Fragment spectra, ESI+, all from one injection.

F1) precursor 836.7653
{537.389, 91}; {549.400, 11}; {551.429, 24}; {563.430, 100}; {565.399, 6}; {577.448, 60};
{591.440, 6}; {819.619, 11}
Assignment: Ion formula probably C52H102NO6+. Some main peaks are unassigned, so the spectrum may be mixed. Observed at 27.7 min.

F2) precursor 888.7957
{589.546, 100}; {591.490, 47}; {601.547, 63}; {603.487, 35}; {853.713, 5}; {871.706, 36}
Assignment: Composition C56H106NO6+; not identified further. This scan alone may not settle the call. Observed at 27.6 min.

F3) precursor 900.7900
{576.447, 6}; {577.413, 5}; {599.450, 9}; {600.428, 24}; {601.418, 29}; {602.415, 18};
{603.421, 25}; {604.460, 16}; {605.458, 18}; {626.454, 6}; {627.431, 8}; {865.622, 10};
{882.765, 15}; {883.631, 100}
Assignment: Ion formula probably C57H104NO6+. What was isolated is the M+2 isotope of that ion. Observed at 27.2 min.

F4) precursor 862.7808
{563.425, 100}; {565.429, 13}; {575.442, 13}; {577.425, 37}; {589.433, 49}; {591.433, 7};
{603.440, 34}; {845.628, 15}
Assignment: Ion formula probably C54H104NO6+. This scan alone may not settle the call. Some main peaks are unassigned, so the spectrum may be mixed. Observed at 27.6 min.

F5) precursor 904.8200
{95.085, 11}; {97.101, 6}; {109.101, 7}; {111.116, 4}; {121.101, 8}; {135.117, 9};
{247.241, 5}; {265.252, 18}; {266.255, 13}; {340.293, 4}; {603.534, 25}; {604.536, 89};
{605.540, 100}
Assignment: Composition C57H108NO6+; not identified further. What was isolated is the M+2 isotope of that ion. Observed at 27.9 min.

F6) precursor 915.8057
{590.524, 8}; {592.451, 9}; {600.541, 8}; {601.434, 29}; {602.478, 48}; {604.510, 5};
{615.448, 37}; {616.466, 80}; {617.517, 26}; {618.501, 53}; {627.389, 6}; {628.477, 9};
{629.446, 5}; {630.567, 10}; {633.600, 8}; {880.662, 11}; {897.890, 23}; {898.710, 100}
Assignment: Ion formula probably C57H107N2O6+. Another ion of the same compound would help confirm this. Observed at 27.7 min.

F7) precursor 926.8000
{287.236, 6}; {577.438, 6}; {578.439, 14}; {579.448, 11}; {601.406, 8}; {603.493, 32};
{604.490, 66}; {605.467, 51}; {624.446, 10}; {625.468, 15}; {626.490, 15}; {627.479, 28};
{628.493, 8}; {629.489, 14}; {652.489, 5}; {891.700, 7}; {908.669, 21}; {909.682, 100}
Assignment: Ion formula probably C59H106NO6+. What was isolated is the M+2 isotope of that ion. Observed at 27.5 min.

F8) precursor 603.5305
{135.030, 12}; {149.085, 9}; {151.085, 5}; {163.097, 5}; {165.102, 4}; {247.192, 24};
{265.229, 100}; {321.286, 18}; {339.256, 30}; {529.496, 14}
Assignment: Composition C39H71O4+; not identified further. This scan alone may not settle the call. Observed at 27.9 min.

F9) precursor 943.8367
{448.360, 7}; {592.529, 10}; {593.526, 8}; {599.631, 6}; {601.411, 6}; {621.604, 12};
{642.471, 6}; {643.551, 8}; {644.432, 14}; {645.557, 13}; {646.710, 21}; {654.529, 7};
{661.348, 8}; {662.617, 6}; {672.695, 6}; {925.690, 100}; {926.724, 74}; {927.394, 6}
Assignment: Ion formula probably C59H111N2O6+. Another ion of the same compound would help confirm this. Some main peaks are unassigned, so the spectrum may be mixed. Observed at 27.9 min.

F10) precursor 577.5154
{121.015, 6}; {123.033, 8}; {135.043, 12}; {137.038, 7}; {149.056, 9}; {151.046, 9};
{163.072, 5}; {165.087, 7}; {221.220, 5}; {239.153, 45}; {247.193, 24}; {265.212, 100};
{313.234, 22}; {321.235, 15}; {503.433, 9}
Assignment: Ion formula probably C37H69O4+. This scan alone may not settle the call. Some main peaks are unassigned, so the spectrum may be mixed. Observed at 27.9 min.

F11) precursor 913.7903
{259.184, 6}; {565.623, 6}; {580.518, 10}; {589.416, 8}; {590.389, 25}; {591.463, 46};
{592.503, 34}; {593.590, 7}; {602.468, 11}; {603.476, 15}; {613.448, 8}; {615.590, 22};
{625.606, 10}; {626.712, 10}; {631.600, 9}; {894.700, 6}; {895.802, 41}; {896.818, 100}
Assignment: Composition C57H105N2O6+; not identified further. Another ion of the same compound would help confirm this. Observed at 27.2 min.

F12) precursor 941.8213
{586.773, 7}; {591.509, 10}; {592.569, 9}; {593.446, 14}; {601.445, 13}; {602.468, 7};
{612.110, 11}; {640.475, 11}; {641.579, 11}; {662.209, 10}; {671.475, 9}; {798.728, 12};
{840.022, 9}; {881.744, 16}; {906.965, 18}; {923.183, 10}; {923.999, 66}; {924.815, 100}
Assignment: Composition C59H109N2O6+; not identified further. Another ion of the same compound would help confirm this. Observed at 27.5 min.

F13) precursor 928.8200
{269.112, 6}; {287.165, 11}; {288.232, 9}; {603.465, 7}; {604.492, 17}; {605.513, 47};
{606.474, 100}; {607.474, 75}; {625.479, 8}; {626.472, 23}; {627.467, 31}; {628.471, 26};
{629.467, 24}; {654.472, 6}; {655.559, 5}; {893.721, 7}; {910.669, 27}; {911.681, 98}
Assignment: Composition C59H108NO6+; not identified further. What was isolated is the M+2 isotope of that ion. Observed at 27.8 min.

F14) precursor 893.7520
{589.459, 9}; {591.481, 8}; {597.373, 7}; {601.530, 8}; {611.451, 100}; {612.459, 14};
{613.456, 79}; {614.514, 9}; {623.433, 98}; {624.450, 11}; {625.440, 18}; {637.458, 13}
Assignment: Composition C56H102NaO6+; not identified further. This scan alone may not settle the call. Observed at 27.8 min.

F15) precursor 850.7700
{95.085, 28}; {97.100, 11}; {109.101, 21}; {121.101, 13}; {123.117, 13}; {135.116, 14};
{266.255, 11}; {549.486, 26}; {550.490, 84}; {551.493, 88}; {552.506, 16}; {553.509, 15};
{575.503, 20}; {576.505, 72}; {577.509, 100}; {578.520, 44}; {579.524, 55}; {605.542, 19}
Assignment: Ion formula probably C53H102NO6+. What was isolated is the M+2 isotope of that ion. Observed at 27.4 min.

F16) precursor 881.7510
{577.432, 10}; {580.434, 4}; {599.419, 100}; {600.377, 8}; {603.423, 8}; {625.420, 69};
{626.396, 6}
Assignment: Composition C55H102NaO6+; not identified further. This scan alone may not settle the call. Some main peaks are unassigned, so the spectrum may be mixed. Observed at 27.9 min.

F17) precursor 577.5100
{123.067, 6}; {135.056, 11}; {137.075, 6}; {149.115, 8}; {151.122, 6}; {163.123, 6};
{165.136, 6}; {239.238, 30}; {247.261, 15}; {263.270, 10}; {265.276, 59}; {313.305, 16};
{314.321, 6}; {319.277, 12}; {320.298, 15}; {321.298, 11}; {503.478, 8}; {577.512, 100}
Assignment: Small ions: 163.123 C10H15N2+, 151.122 C9H15N2+. Observed at 27.5 min.

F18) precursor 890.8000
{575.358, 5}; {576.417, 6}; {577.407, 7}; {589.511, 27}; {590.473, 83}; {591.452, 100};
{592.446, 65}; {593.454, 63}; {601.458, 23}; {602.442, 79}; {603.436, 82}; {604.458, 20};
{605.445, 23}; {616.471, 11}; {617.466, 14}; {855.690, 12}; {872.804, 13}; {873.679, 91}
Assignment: Ion formula probably C56H106NO6+. What was isolated is the M+2 isotope of that ion. Observed at 27.7 min.

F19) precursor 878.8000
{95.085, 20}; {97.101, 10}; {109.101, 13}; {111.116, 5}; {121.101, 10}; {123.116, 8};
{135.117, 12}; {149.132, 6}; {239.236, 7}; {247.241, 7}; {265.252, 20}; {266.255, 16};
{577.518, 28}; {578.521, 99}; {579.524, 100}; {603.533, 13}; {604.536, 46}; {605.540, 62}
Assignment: Small ions: 149.132 C11H17+, 135.117 C10H15+, 123.116 C9H15+, 121.101 C9H13+, 111.116 C8H15+, 109.101 C8H13+, 97.101 C7H13+, 95.085 C7H11+. Observed at 27.8 min.

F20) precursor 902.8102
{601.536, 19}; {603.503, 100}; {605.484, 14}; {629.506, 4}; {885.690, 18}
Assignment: Composition C57H108NO6+; not identified further. This scan alone may not settle the call. Observed at 27.9 min.

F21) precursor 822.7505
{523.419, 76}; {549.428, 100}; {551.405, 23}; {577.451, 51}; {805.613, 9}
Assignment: Ion formula probably C51H100NO6+. This scan alone may not settle the call. Some main peaks are unassigned, so the spectrum may be mixed. Observed at 27.4 min.

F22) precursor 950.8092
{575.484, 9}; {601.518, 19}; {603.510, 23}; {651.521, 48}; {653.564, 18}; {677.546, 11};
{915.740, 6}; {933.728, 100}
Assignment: Composition C61H108NO6+; not identified further. Observed at 27.3 min.

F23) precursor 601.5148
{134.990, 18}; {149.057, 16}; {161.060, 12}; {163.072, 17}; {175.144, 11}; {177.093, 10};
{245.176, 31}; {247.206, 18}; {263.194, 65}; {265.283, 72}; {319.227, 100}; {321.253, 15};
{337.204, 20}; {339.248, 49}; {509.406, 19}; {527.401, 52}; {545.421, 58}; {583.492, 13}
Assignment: Ion formula probably C39H69O4+. This scan alone may not settle the call. Some main peaks are unassigned, so the spectrum may be mixed. Observed at 27.5 min.

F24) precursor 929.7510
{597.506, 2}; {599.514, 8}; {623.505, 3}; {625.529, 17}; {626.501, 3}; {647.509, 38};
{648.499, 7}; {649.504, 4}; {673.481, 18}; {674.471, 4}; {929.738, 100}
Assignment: Composition C59H102NaO6+; not identified further. This scan alone may not settle the call. Observed at 27.3 min.

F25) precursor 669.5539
{147.116, 6} C11H15+; {161.132, 5} C12H17+; {301.213, 100} C18H30NaO2+; {369.350, 15} C27H45+; {669.556, 87} precursor
Assignment: A weak lead: CE 18:3, C45H74O2, [M+Na]+. Observed at 27.7 min.

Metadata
Organism: Homo sapiens
Instrument: LTQ Velos ETD
Study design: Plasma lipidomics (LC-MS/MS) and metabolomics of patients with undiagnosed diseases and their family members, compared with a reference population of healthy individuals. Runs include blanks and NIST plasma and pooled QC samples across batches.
Method: LC-MS/MS lipidomics, positive mode
Clinical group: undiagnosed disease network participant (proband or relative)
Material: blood plasma
Dataset: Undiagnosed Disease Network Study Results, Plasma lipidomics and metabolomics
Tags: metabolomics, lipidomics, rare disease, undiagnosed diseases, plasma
